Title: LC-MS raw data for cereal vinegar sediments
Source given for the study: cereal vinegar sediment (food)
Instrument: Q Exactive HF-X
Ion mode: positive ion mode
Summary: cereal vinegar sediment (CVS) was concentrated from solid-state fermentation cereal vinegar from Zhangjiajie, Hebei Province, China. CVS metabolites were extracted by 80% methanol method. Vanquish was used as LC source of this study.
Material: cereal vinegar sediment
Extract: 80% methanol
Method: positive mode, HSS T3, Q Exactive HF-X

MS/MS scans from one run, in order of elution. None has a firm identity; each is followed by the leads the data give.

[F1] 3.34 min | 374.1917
m 5 to 25%: 126.0556 [C6H8NO2+],194.0816 [C10H12NO3+],199.1078 [C9H15N2O3+],331.1266,326.1464. s over 25%: 356.1350,128.0711 [C6H10NO2+],212.0923 [C10H14NO4+],374.1939 [precursor],70.0660 [C4H8N+].
ID: Best ion formula, uncertain: C16H28N3O7+. Another ion of the same compound would help confirm this.

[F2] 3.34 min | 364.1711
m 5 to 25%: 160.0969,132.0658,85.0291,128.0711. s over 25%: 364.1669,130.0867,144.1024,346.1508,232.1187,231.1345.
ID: Low-mass fragments fit 144.1024 C7H14NO2+, 132.0658 C5H10NO3+, 130.0867 C6H12NO2+, 128.0711 C6H10NO2+, 85.0291 C4H5O2+. No confident formula. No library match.

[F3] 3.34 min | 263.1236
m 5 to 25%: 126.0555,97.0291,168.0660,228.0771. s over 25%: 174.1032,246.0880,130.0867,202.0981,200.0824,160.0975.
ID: Low-mass fragments fit 160.0975 C7H14NO3+, 130.0867 C6H12NO2+, 126.0555 C6H8NO2+, 97.0291 C5H5O2+. No confident formula. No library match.

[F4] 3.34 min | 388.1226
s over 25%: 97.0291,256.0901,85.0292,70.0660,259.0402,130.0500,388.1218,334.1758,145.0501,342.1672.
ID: Low-mass fragments fit 145.0501 C6H9O4+, 130.0500 C5H8NO3+, 97.0291 C5H5O2+, 85.0292 C4H5O2+, 70.0660 C4H8N+. Often a marker: 70.0660 (proline immonium); isomers are possible. No confident formula. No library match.

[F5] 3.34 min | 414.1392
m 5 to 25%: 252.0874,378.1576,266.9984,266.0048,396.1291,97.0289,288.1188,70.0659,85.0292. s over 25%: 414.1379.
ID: Losses from the precursor: C6H10O5 to 252.0874. Low-mass fragments fit 97.0289 C5H5O2+, 85.0292 C4H5O2+, 70.0659 C4H8N+. Often a marker: 70.0659 (proline immonium); isomers are possible. No confident formula. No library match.

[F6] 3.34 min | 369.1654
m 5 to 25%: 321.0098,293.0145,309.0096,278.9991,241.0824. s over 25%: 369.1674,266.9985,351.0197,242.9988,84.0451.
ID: Best ion formula, uncertain: C17H25N2O7+. Another ion of the same compound would help confirm this.

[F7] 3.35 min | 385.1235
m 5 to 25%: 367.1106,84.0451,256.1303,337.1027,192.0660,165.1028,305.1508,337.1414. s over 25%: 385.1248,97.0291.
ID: Low-mass fragments fit 165.1028 C9H13N2O+, 97.0291 C5H5O2+, 84.0451 C4H6NO+. Often a marker: 84.0451 (glutamate or glutamine fragment); isomers are possible. No confident formula. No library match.

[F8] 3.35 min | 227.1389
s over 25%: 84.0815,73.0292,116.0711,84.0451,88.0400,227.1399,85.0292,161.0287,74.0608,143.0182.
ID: Composition C11H19N2O3+; not identified further.
